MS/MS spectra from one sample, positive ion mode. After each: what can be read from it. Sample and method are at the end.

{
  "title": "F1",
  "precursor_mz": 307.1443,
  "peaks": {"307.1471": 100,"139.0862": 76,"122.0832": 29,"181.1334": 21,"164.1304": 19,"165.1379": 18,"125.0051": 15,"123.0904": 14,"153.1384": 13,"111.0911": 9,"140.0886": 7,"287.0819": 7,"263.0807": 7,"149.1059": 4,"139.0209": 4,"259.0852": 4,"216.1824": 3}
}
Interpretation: Formula candidates: C16H23N2O2S+, score 0.75. The first would be C16H22N2O2S as [M+H]+. Under C16H23N2O2S+: main product ions: 181.1334 C10H17N2O+, 165.1379 C10H17N2+, 153.1384 C9H17N2+, 149.1059 C9H13N2+, 139.0862 C7H11N2O+, 139.0209 C7H7OS+, 125.0051 C6H5OS+, 123.0904 C7H11N2+, 111.0911 C6H11N2+. RT 6.6 min.

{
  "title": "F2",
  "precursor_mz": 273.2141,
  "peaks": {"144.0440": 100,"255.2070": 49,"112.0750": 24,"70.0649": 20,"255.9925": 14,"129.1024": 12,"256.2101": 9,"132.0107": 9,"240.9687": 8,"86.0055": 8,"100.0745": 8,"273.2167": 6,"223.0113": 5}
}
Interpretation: Fragments with one fitting formula: 70.0649 C4H8N+. Possible markers: 70.0649 (proline immonium). RT 6.5 min.

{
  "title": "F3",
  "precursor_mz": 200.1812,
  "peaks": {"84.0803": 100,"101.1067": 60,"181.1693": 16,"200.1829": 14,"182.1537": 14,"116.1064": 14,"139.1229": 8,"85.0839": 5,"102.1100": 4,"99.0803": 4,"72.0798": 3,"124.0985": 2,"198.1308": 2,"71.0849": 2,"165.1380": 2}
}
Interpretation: Likely formula C11H22N2O ([M+H]+, ion C11H23N2O+). The selected precursor is its M+1 isotope peak. RT 6.6 min.

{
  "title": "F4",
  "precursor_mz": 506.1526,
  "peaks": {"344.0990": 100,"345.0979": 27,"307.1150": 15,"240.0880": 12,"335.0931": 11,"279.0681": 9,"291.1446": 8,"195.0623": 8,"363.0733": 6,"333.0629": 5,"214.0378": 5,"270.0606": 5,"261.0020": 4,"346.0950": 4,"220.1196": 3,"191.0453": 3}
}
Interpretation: Formula candidates: C21H29N3NaO8S+, score 0.25. RT 4.8 min.

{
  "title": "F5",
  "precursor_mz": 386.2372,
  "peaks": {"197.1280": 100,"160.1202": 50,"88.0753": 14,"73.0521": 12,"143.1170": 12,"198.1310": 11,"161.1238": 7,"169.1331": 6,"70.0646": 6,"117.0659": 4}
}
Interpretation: Fragments with one fitting formula: 169.1331 C9H17N2O+, 88.0753 C4H10NO+, 70.0646 C4H8N+. Formula candidates: C17H32N5O5+, score 0.13. RT 1.5 min.

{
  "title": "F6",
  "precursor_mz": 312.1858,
  "peaks": {"227.1122": 100,"195.1220": 100,"239.1356": [76, "C10H20N2NaO3+ loss of C3H7NO"],"124.0361": [56, "C4H7NNaO2+ loss of C9H20N2O2"],"312.1883": [48, "C13H27N3NaO4+ (precursor)"],"282.1895": 28,"138.0514": 16,"166.0831": [16, "C7H13NNaO2+ loss of C6H14N2O2"],"144.0429": 14,"196.1259": 10,"178.1207": [8, "C9H17NNaO+ loss of C4H10N2O3"],"95.0332": [8, "C2H7O4+"],"240.1382": 7,"228.1146": 7,"125.0420": 7,"152.0690": 5}
}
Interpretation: Likely formula C13H27N3O4 ([M+Na]+, ion C13H27N3NaO4+). Another ion of the same compound would help confirm this. RT 6.9 min.

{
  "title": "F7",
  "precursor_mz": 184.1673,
  "peaks": {"184.1688": [100, "C11H22NO+ (precursor)"],"86.0957": [45, "C5H12N+ loss of C6H10O"],"128.1064": [32, "C7H14NO+ loss of C4H8"],"116.1065": [27, "C6H14NO+ loss of C5H8"],"99.0799": [24, "C6H11O+ loss of C5H11N"],"182.1360": 21,"150.1101": 11,"84.0807": [10, "C5H10N+ loss of C6H12O"],"71.0851": [9, "C5H11+ loss of C6H11NO"],"165.1340": 8,"123.0911": 7,"149.1051": 4,"87.0996": 4,"100.0829": 3}
}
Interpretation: Likely formula C11H21NO ([M+H]+, ion C11H22NO+). RT 6.8 min.
Chance of each structure for C11H21NO [M+H]+: 3-methyl-N-[(E)-pent-3-enyl]pentanamide, CC=CCCNC(=O)CC(C)CC: 0.09; N-pent-4-enylhexanamide, C=CCCCNC(=O)CCCCC: 0.04; something else: 0.87

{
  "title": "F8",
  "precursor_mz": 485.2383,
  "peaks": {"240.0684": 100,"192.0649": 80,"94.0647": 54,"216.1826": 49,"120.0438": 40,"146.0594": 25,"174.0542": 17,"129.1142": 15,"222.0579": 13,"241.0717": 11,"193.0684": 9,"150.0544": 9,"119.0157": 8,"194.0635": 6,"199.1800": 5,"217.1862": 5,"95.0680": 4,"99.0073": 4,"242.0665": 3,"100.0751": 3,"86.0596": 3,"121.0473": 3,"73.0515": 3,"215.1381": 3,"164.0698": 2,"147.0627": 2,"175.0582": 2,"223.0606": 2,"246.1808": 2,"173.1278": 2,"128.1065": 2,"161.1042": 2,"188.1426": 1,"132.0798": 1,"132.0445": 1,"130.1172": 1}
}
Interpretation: Fragments with one fitting formula: 94.0647 C6H8N+. Formula candidates: C22H37N4O6S+, score 0.09. RT 6.7 min.

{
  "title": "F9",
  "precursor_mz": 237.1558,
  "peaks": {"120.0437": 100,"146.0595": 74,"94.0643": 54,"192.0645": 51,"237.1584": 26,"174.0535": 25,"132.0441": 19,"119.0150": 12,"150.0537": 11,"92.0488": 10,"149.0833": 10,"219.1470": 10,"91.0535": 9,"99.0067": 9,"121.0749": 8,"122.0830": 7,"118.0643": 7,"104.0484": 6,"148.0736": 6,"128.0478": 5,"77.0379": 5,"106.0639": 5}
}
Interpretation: Tentative composition C13H21N2O2+. RT 6.2 min.

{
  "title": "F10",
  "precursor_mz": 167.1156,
  "peaks": {"167.1174": [100, "C9H15N2O+ (precursor)"],"137.1064": [35, "C8H13N2+ loss of CH2O"],"149.1066": [32, "C9H13N2+ loss of H2O"],"115.0536": 24,"121.0755": [21, "C7H9N2+ loss of C2H6O"],"134.0829": [19, "C8H10N2+•"],"133.0754": [16, "C8H9N2+ loss of CH6O"],"165.1015": 13,"165.1370": 13,"135.0904": [10, "C8H11N2+ loss of CH4O"],"122.0829": [10, "C7H10N2+•"],"136.0987": [8, "C8H12N2+•"],"108.0678": [8, "C6H8N2+•"],"142.0639": 6,"109.0746": 6,"150.1112": 5,"138.1089": 5,"123.0893": 5,"95.0605": [4, "C5H7N2+ loss of C4H8O"],"94.0649": [4, "C6H8N+ loss of C3H7NO"],"80.0485": [3, "C5H6N+ loss of C4H9NO"],"93.0433": 3}
}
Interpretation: Likely formula C9H14N2O ([M+H]+, ion C9H15N2O+). RT 3.6 min.

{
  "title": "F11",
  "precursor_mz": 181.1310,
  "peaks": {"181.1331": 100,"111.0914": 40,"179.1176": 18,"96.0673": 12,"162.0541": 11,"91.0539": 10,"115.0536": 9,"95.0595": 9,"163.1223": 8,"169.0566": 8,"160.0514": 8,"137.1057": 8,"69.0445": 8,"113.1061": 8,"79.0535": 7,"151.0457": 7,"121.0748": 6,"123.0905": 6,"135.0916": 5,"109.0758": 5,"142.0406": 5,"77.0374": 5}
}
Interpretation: Losses from the precursor: H2O to 163.1223, C2H6O to 135.0916. Fragments with one fitting formula: 163.1223 C10H15N2+, 135.0916 C8H11N2+, 123.0905 C7H11N2+, 111.0914 C6H11N2+, 109.0758 C6H9N2+, 95.0595 C5H7N2+, 79.0535 C6H7+. RT 4.6 min.

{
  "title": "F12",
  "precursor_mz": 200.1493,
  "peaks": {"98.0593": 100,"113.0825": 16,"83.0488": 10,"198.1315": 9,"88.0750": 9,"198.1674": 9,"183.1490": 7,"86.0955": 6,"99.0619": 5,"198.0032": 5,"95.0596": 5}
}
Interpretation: Not annotated. RT 5.1 min.

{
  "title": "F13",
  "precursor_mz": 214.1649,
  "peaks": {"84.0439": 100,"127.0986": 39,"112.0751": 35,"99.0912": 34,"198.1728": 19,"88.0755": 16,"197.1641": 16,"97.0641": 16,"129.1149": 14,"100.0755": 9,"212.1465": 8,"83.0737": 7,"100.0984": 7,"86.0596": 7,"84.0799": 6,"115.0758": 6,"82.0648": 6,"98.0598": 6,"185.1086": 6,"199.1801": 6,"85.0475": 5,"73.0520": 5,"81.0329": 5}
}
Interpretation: Fragments with one fitting formula: 99.0912 C5H11N2+. Formula candidates: C9H20N5O+, score 0.10. RT 6.5 min.

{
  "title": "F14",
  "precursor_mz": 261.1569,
  "peaks": {"261.1596": [100, "C15H21N2O2+ (precursor)"],"144.0678": [81, "C9H8N2+•"],"161.0704": [57, "C9H9N2O+ loss of C6H12O"],"143.0600": [29, "C9H7N2+ loss of C6H14O2"],"259.1216": 14,"242.1736": 9,"145.0710": 8,"181.0754": [7, "C12H9N2+ loss of C3H12O2"],"245.0717": 6,"116.0486": [5, "C8H6N+ loss of C7H15NO2"],"162.0749": 4,"117.0572": 4,"134.0809": 3}
}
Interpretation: Tentative composition C15H21N2O2+. RT 6.6 min.

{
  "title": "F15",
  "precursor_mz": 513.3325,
  "peaks": {"268.1625": [100, "C11H23N3NaO3+"],"195.1095": [27, "C8H16N2NaO2+"],"151.0959": 20,"238.1644": 13,"269.1655": 12,"183.0858": [11, "C6H15O6+"],"122.0568": [10, "C5H9NNaO+"],"95.0335": 7,"108.0413": 4,"110.0568": 3,"196.1126": 2,"166.0831": 2,"152.1006": 2,"239.1677": 2,"109.0489": 1}
}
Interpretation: Likely formula C11H23N3O3 ([2M+Na]+, ion C22H46N6NaO6+). Another ion of the same compound would help confirm this. RT 6.8 min.

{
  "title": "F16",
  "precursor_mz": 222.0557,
  "peaks": {"120.0436": [100, "C7H6NO+ loss of C4H6OS"],"92.0490": [14, "C6H6N+ loss of C5H6O2S"],"174.0544": [7, "C10H8NO2+ loss of CH4S"],"121.0476": 6,"194.0628": [4, "C10H12NOS+ loss of CO"]}
}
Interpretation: Tentative composition C11H12NO2S+. RT 6.7 min.

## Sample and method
Species: Burkholderia
Acquired on: impact
Medium: LB
Extract: ethyl acetate
Strain: Burkholderia cenocepacia K56-2
Genotype: wild type
Time: 48 h
Project: Burkholderia trimethoprim LB
Accession: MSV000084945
